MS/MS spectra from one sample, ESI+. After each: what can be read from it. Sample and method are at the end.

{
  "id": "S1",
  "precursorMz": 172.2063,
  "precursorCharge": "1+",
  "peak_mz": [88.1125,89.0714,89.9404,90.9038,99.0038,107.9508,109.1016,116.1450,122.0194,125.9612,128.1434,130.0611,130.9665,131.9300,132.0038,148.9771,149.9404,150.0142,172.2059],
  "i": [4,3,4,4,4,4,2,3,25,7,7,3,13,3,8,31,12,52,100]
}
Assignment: Ion formula probably C11H26N+. Some main peaks are unassigned, so the spectrum may be mixed. tR 2.9 min.

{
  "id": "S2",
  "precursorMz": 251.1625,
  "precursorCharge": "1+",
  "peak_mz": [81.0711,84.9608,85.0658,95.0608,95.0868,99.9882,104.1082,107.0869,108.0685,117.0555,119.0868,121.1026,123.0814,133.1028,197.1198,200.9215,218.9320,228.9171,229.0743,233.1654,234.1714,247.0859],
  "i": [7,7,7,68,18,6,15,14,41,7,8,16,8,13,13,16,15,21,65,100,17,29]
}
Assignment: Fragments with one fitting formula: 104.1082 C5H14NO+, 95.0868 C7H11+, 85.0658 C5H9O+, 81.0711 C6H9+. Often a marker: 104.1082 (choline); isomers are possible. Formula: undetermined. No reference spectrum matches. tR 2.9 min.

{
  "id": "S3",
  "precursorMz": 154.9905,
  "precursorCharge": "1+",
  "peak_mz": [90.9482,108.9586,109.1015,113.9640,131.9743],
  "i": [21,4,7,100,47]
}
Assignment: Likely iron adduct ion: FeC4H7N2O+. Confidence 0.92. tR 2.9 min.

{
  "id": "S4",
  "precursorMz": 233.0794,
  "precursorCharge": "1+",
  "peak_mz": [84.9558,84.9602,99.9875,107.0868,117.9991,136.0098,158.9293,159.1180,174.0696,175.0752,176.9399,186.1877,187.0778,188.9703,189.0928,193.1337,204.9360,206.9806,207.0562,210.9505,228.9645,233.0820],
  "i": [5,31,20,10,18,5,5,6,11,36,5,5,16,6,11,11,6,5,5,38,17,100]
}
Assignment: Ion formula probably C13H13O4+. The call may need more than this one scan. tR 2.9 min.

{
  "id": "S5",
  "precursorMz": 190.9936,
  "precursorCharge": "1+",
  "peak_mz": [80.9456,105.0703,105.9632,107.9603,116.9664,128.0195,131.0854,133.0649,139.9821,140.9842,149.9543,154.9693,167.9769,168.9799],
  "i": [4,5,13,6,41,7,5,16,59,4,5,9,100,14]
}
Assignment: Reads as inorganic or metal-containing ion. Confidence 0.80. tR 3.0 min.

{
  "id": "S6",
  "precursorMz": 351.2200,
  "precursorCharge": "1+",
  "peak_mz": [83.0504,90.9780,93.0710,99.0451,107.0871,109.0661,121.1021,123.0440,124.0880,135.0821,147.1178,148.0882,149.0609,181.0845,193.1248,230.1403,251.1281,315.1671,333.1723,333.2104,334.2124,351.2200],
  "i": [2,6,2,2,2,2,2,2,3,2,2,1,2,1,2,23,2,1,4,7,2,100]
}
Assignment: Mass differences fit H2O to 333.2104. Fragments with one fitting formula: 147.1178 C11H15+, 99.0451 C5H7O2+, 93.0710 C7H9+, 83.0504 C5H7O+. Tentative formulas, best first: C20H32ClN2O+ 0.19; C19H32N2O2P+ 0.12. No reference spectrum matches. tR 3.0 min.

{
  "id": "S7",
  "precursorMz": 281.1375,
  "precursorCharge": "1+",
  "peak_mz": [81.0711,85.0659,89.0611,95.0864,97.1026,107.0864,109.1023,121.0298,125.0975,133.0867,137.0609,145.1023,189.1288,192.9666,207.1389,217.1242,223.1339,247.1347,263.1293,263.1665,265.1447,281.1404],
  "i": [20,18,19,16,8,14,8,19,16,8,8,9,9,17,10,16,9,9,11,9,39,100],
  "ion": ["C6H9+","C5H9O+","","C7H11+","","C8H11+","C8H13+","","","","C8H9O2+","C11H13+","C13H17O+ (C2H4O4 lost)","","C13H19O2+ (C2H2O3 lost)","","C13H19O3+ (C2H2O2 lost)","","C15H19O4+ (H2O lost)","","","precursor"]
}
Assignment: Composition C15H21O5+; not identified further. Confidence 0.97. tR 3.0 min.

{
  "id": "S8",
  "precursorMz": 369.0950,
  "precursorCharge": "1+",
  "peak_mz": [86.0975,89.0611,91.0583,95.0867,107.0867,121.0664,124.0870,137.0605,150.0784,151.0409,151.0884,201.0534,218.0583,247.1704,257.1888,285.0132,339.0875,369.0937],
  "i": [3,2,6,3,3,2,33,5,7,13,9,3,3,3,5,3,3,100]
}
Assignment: Fragments with one fitting formula: 107.0867 C8H11+, 95.0867 C7H11+, 86.0975 C5H12N+. Formula: undetermined. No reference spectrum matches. tR 3.0 min.

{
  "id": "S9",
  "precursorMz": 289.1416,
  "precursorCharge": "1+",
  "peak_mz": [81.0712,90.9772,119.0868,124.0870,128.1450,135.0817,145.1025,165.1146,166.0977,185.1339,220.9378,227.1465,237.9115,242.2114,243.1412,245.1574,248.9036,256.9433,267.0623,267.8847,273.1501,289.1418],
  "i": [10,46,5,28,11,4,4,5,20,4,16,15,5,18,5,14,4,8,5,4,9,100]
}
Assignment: Ion formula probably C15H22NaO4+. This scan alone may not settle the call. tR 3.0 min.

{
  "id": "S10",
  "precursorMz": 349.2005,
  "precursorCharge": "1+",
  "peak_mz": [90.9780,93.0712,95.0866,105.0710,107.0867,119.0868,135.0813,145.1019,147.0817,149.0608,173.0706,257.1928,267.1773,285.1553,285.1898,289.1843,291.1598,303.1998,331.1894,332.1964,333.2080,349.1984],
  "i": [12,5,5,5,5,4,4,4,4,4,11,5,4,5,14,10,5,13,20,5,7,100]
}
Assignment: Likely formula C20H28O5 ([M+H]+, ion C20H29O5+). tR 3.0 min.

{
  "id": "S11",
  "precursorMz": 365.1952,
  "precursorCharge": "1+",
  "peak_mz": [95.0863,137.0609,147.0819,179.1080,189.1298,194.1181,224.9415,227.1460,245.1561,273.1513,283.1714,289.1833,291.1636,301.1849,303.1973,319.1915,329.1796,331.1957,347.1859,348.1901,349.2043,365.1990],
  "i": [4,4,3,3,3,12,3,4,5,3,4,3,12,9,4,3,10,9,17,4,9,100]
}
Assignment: Composition C20H29O6+; not identified further. tR 3.0 min.

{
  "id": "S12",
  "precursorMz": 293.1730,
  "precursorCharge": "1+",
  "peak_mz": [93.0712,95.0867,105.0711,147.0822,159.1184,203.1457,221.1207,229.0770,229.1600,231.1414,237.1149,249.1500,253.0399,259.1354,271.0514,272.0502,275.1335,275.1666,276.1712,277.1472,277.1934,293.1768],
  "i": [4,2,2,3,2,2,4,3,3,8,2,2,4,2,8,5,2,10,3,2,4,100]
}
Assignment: Ion formula probably C17H25O4+. This scan alone may not settle the call. tR 3.0 min.

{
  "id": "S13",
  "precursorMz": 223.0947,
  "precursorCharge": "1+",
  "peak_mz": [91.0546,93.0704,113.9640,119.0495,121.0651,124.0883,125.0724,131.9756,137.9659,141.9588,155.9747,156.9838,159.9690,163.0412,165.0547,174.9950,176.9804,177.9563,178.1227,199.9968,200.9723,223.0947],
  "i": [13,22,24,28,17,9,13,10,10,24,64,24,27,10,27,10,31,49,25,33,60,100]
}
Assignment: Ion formula probably C12H15O4+. The call may need more than this one scan. Some main peaks are unassigned, so the spectrum may be mixed. tR 3.0 min.

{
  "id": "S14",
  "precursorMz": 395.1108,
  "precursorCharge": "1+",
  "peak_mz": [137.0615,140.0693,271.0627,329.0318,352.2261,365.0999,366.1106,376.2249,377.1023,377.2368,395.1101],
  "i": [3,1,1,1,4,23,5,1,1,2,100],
  "ion": ["","","","","","C19H18NaO6+ (CH2O lost)","","","C20H18NaO6+ (H2O lost)","","precursor"]
}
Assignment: Ion formula probably C20H20NaO7+. Confidence 0.74. tR 3.1 min.

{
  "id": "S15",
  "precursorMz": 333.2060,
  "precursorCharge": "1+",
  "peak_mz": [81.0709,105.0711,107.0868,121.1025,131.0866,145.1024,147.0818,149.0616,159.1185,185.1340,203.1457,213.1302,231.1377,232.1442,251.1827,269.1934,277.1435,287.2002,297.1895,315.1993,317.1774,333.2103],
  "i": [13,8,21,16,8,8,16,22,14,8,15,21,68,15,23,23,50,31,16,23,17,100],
  "ion": ["C6H9+","C8H9+","C8H11+","","C10H11+","C11H13+","","","","C14H17+","","","C15H19O2+","C15H20O2+•","","","C16H21O4+ (C4H8 lost)","C19H27O2+ (CH2O2 lost)","","","C19H25O4+ (CH4 lost)",""]
}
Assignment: Likely formula C20H28O4 ([M+H]+, ion C20H29O4+). Confidence 0.84. tR 3.1 min.

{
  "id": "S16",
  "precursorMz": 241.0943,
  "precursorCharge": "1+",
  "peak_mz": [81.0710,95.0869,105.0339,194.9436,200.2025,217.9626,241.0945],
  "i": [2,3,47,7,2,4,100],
  "ion": ["C6H9+","","C7H5O+","","","","precursor"]
}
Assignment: Ion formula probably C12H14N2NaO2+. Confidence 0.51. tR 3.1 min.

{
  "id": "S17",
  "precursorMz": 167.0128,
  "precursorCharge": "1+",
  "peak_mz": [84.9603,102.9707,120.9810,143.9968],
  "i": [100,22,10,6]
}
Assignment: Reads as inorganic or metal-containing ion. Confidence 0.80. tR 3.1 min.

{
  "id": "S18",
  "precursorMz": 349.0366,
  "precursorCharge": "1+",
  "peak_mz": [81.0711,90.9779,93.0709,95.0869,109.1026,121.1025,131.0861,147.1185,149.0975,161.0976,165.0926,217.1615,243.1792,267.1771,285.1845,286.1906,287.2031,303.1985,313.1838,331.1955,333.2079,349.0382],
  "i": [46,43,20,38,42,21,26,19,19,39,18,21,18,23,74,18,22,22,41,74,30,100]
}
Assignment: Composition C12H14KN4O4S+; not identified further. This ion alone may not settle the call. tR 3.1 min.

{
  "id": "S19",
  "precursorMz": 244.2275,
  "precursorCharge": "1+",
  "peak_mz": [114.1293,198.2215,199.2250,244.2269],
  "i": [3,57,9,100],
  "ion": ["","C13H28N+ (CH2O2 lost)","","precursor"]
}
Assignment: Likely formula C14H29NO2 ([M+H]+, ion C14H30NO2+). Class: Carboxylic acids and derivatives. This scan alone may not settle the call. Confidence 0.78. tR 3.1 min.
Structure candidates for C14H29NO2 [M+H]+, most likely first: CCCCCCCCNC(C(=O)O)C(C)CC 0.18 | 2-Amino-tetradecanoic acid, CCCCCCCCCCCCC(N)C(=O)O 0.03 | other 0.79

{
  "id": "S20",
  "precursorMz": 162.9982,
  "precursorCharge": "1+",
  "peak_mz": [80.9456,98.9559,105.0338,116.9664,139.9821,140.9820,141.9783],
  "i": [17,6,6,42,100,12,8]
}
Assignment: Reads as inorganic or metal-containing ion. Confidence 0.80. tR 3.2 min.

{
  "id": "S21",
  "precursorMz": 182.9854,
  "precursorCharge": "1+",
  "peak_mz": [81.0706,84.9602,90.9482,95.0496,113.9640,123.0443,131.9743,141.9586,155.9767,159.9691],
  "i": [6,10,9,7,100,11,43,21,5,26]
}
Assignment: Reads as inorganic or metal-containing ion. Confidence 0.80. tR 3.2 min.

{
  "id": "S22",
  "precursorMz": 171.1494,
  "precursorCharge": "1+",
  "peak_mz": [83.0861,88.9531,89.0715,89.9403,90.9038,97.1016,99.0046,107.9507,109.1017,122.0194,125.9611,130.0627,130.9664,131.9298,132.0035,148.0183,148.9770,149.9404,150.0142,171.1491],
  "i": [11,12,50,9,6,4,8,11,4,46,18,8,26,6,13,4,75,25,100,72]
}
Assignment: Ion formula probably C9H19N2O+. The call may need more than this one scan. Some main peaks are unassigned, so the spectrum may be mixed. tR 3.2 min.

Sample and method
Study organism: Homo sapiens
Instrument: Q Exactive
Study design: Soil collected beneath the left hip of two human corpses in a forensic decomposition study was sampled at multiple time points after placement. The design follows soil metabolite changes over days of decomposition, including before and after rupture.
Preparation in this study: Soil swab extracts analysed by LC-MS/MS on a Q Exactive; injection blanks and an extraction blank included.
This injection: treatment: corpse decomposition; health: pre rupture; setting: pine forest; material: soil beneath corpse left hip; time: 0 days since placement
Study: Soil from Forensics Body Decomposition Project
